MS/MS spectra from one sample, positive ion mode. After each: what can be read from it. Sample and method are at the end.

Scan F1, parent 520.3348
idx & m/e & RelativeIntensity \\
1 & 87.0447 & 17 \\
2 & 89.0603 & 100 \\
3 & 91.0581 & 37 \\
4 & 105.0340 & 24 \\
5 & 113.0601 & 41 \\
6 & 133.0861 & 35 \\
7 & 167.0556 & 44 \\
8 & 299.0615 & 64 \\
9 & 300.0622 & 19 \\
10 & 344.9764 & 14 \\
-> Small ions: 133.0861 C6H13O3+, 113.0601 C6H9O2+, 89.0603 C4H9O2+, 87.0447 C4H7O2+. tR 17.9 min.

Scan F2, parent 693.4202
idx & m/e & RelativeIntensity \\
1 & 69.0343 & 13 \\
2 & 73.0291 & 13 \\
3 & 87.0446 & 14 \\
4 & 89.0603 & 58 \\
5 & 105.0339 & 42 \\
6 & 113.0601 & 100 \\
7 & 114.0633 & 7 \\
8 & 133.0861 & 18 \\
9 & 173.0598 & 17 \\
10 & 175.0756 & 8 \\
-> Small ions: 133.0861 C6H13O3+, 113.0601 C6H9O2+, 89.0603 C4H9O2+, 87.0446 C4H7O2+, 73.0291 C3H5O2+, 69.0343 C4H5O+. tR 18.0 min.

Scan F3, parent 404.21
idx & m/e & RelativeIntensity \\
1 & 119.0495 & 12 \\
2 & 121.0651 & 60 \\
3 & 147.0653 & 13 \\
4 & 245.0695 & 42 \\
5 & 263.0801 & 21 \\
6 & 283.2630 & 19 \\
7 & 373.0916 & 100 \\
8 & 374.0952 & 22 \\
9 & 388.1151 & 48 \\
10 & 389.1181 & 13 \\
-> Small ions: 121.0651 C8H9O+. tR 18.0 min.

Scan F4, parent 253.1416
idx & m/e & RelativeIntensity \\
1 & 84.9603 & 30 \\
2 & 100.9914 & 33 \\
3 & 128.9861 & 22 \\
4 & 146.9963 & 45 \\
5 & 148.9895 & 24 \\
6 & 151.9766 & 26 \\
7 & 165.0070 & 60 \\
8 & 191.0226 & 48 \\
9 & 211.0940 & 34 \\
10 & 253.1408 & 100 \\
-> No confident match or formula. tR 18.0 min.

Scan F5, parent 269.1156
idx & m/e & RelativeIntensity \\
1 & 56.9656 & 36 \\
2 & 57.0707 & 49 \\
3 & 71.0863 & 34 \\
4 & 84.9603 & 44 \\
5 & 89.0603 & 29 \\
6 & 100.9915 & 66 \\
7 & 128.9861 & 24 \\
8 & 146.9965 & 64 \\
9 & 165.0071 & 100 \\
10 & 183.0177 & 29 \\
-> Small ions: 89.0603 C4H9O2+, 71.0863 C5H11+, 57.0707 C4H9+. tR 18.0 min.

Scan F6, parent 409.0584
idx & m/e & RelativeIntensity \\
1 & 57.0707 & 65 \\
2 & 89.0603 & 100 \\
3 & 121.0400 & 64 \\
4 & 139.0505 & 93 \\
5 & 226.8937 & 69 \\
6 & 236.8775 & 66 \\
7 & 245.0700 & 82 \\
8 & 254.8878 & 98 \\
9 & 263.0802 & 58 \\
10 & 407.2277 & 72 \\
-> Small ions: 139.0505 C6H7N2O2+, 89.0603 C4H9O2+. tR 18.0 min.

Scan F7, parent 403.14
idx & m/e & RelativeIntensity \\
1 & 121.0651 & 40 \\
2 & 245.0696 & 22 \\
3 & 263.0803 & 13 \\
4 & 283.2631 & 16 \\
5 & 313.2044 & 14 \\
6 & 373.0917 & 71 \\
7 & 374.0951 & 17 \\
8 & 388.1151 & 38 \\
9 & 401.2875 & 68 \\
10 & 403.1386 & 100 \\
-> Small ions: 121.0651 C8H9O+. tR 18.0 min.

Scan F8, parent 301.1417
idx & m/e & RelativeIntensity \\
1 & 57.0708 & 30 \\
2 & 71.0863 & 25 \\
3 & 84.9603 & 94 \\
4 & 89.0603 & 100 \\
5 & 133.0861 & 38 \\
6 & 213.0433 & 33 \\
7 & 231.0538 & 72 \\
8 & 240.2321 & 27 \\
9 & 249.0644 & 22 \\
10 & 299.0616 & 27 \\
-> Small ions: 133.0861 C6H13O3+, 89.0603 C4H9O2+, 71.0863 C5H11+. tR 18.0 min.

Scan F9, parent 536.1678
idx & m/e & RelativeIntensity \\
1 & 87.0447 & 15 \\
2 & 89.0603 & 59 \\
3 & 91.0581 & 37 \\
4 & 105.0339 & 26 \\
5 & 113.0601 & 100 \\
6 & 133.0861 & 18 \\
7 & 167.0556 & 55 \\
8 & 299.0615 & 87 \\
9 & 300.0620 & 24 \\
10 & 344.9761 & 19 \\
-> Small ions: 133.0861 C6H13O3+, 113.0601 C6H9O2+, 89.0603 C4H9O2+, 87.0447 C4H7O2+. tR 18.0 min.

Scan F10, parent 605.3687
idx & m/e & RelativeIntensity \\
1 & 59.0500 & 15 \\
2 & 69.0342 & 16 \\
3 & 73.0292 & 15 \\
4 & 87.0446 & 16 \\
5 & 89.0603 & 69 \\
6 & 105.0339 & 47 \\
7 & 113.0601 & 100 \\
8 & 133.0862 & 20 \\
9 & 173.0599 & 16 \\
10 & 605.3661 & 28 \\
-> Small ions: 133.0862 C6H13O3+, 113.0601 C6H9O2+, 89.0603 C4H9O2+, 87.0446 C4H7O2+, 73.0292 C3H5O2+, 69.0342 C4H5O+, 59.0500 C3H7O+. tR 18.0 min.

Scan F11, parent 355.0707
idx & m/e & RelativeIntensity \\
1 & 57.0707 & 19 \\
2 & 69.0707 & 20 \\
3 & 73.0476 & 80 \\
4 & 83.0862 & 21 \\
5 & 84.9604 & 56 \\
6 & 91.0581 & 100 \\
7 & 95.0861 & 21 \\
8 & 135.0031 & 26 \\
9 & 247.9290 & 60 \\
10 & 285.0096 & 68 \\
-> Small ions: 95.0861 C7H11+, 83.0862 C6H11+, 69.0707 C5H9+, 57.0707 C4H9+. tR 18.0 min.

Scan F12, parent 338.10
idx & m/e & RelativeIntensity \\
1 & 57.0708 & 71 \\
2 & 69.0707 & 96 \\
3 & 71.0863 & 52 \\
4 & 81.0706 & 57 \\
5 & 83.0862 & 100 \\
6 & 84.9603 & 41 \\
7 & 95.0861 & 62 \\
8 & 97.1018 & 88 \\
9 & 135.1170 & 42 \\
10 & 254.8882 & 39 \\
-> Small ions: 135.1170 C10H15+, 97.1018 C7H13+, 95.0861 C7H11+, 83.0862 C6H11+, 81.0706 C6H9+, 71.0863 C5H11+, 69.0707 C5H9+. tR 18.0 min.

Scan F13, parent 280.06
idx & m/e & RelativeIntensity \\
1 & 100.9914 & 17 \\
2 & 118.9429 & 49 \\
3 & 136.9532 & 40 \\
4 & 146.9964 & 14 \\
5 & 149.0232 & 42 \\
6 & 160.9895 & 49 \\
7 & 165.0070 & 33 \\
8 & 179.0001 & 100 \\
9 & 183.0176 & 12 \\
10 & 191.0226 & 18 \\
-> Likely metal adduct ion. tR 18.0 min.

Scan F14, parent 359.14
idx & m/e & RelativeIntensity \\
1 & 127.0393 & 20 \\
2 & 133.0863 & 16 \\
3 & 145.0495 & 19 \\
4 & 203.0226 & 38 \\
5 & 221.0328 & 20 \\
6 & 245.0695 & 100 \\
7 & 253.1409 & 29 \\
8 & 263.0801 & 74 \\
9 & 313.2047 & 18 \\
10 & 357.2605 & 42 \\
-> Small ions: 133.0863 C6H13O3+, 127.0393 C6H7O3+. tR 18.0 min.

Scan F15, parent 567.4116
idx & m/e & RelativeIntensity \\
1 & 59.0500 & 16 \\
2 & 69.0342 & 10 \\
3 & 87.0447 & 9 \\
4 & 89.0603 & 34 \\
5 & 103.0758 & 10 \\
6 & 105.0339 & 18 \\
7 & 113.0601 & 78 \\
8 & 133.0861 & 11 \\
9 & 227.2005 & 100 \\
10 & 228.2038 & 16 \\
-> Small ions: 133.0861 C6H13O3+, 113.0601 C6H9O2+, 103.0758 C5H11O2+, 89.0603 C4H9O2+, 87.0447 C4H7O2+, 69.0342 C4H5O+, 59.0500 C3H7O+. tR 18.0 min.

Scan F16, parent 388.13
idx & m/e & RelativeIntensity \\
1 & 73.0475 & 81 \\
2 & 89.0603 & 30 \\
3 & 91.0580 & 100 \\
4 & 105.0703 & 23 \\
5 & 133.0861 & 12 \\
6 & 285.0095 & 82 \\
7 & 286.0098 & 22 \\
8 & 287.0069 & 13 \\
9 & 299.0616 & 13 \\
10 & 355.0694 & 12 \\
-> Likely siloxane background ion. tR 18.0 min.

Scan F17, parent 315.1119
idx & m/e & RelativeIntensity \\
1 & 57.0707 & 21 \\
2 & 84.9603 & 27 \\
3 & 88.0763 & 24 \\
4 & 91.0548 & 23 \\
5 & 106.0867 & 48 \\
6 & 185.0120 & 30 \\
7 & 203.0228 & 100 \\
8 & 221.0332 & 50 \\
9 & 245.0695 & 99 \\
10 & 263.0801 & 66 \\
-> Likely metal adduct ion. tR 18.1 min.

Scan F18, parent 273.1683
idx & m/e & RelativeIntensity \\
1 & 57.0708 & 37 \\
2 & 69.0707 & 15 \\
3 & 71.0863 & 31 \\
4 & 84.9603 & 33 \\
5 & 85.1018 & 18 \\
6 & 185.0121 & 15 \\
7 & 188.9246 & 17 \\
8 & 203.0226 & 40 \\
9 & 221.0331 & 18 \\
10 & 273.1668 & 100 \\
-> Small ions: 85.1018 C6H13+, 71.0863 C5H11+, 69.0707 C5H9+. tR 18.1 min.

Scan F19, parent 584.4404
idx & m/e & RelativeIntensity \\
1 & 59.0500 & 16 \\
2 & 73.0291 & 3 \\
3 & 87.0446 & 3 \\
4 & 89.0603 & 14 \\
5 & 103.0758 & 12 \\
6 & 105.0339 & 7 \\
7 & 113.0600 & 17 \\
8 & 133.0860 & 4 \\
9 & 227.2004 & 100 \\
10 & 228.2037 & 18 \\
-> Small ions: 113.0600 C6H9O2+, 103.0758 C5H11O2+, 89.0603 C4H9O2+, 59.0500 C3H7O+. tR 18.1 min.

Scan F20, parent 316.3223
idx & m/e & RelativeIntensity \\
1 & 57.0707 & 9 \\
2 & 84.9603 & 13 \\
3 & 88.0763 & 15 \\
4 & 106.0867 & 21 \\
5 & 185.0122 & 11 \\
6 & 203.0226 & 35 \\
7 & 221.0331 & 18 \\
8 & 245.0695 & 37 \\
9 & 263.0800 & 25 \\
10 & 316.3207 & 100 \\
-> Small ions: 106.0867 C4H12NO2+, 88.0763 C4H10NO+, 57.0707 C4H9+. tR 18.1 min.

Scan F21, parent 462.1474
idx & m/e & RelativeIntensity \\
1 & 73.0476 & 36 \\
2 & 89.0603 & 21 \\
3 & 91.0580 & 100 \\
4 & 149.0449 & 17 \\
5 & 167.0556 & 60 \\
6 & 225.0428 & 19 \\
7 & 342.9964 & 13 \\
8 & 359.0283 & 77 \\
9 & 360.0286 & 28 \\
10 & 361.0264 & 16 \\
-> Likely siloxane background ion. tR 18.1 min.

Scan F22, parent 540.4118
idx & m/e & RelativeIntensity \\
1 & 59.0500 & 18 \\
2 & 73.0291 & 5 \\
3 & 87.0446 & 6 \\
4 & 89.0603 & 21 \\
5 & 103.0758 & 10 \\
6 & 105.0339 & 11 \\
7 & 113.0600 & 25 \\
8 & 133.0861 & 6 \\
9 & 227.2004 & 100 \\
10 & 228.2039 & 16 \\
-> Small ions: 133.0861 C6H13O3+, 113.0600 C6H9O2+, 103.0758 C5H11O2+, 89.0603 C4H9O2+, 87.0446 C4H7O2+, 59.0500 C3H7O+. tR 18.1 min.

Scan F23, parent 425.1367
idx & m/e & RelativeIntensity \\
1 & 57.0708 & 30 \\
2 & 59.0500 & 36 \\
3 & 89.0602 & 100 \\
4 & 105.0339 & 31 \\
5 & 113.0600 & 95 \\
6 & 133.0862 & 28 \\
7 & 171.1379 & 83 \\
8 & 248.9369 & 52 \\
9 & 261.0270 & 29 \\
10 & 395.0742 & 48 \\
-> Small ions: 133.0862 C6H13O3+, 113.0600 C6H9O2+, 89.0602 C4H9O2+, 59.0500 C3H7O+. tR 18.1 min.

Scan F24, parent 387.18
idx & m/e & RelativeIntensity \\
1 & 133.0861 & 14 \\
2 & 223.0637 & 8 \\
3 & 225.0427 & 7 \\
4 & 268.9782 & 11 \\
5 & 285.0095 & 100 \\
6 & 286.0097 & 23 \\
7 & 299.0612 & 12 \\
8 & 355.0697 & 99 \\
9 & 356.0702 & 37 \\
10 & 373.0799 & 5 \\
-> Likely siloxane background ion. tR 18.1 min.

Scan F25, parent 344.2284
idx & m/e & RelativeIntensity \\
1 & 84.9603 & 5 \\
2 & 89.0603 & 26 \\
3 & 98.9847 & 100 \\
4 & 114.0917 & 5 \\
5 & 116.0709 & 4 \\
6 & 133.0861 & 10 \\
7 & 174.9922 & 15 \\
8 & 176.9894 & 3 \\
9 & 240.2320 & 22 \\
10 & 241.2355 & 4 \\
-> Small ions: 133.0861 C6H13O3+, 89.0603 C4H9O2+. tR 18.1 min.

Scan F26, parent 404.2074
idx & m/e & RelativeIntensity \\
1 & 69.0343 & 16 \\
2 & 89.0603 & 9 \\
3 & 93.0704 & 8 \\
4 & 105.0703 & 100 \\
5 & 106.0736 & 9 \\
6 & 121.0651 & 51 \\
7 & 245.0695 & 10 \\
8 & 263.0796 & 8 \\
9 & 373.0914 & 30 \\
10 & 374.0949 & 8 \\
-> Small ions: 121.0651 C8H9O+, 105.0703 C8H9+, 93.0704 C7H9+, 89.0603 C4H9O2+, 69.0343 C4H5O+. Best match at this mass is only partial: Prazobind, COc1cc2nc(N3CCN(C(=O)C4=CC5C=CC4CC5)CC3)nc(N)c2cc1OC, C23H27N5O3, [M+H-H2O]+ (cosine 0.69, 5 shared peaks). tR 18.1 min.

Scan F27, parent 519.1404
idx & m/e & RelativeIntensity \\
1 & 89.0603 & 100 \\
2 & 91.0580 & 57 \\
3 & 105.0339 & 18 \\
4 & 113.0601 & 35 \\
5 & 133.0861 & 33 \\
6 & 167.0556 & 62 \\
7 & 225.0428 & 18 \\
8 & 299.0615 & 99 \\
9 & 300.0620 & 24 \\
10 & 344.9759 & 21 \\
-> Likely metal adduct ion. tR 18.2 min.

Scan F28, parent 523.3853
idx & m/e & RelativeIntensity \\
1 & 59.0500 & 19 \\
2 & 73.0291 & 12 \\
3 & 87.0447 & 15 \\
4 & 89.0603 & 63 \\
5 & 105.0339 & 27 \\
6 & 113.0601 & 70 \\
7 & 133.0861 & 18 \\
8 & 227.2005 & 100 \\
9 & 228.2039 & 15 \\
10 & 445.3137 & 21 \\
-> Small ions: 133.0861 C6H13O3+, 113.0601 C6H9O2+, 89.0603 C4H9O2+, 87.0447 C4H7O2+, 73.0291 C3H5O2+, 59.0500 C3H7O+. tR 18.2 min.

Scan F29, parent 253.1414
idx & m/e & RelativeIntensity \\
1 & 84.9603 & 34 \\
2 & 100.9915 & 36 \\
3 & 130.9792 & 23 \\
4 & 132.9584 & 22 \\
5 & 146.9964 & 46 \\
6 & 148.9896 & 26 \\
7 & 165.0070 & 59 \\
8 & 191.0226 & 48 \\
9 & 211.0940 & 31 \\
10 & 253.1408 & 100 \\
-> No confident match or formula. tR 18.2 min.

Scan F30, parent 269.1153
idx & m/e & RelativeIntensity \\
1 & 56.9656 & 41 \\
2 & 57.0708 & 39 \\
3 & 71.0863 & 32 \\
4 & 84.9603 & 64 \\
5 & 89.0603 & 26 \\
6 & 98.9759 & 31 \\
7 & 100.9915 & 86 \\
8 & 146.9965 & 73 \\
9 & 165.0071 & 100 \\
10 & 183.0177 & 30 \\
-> Small ions: 89.0603 C4H9O2+, 71.0863 C5H11+. tR 18.2 min.

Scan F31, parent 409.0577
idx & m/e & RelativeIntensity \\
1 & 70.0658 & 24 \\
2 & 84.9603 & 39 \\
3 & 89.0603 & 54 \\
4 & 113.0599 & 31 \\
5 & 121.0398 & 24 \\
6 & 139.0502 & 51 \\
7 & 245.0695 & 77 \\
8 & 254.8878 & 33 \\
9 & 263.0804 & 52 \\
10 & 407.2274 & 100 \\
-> Small ions: 139.0502 C6H7N2O2+, 113.0599 C6H9O2+, 89.0603 C4H9O2+, 70.0658 C4H8N+. tR 18.2 min.

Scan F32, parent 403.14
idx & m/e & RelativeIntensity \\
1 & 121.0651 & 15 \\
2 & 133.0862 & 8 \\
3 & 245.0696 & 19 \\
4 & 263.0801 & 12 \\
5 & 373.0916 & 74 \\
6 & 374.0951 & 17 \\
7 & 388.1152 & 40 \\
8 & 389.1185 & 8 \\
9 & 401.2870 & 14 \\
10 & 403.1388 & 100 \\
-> Small ions: 133.0862 C6H13O3+, 121.0651 C8H9O+. tR 18.2 min.

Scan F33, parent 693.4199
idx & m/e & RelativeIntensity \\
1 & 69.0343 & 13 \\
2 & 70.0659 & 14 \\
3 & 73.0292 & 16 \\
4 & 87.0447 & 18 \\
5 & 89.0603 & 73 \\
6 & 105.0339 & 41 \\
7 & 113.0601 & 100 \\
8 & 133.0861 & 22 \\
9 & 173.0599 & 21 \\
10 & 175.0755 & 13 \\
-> Small ions: 133.0861 C6H13O3+, 113.0601 C6H9O2+, 89.0603 C4H9O2+, 87.0447 C4H7O2+, 73.0292 C3H5O2+, 70.0659 C4H8N+, 69.0343 C4H5O+. tR 18.2 min.

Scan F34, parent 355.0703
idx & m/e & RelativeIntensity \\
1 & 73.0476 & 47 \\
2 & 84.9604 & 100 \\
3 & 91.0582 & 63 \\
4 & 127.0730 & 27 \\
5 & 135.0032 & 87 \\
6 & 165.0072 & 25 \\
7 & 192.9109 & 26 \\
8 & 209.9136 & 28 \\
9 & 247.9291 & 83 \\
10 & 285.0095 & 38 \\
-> No annotation. tR 18.2 min.

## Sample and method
Sample origin: Theonella swinhoei
Mass spectrometer: Q Exactive
Preparation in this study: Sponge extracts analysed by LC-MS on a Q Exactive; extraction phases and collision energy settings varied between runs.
Study: Theonella swinhoei (white chemotype)
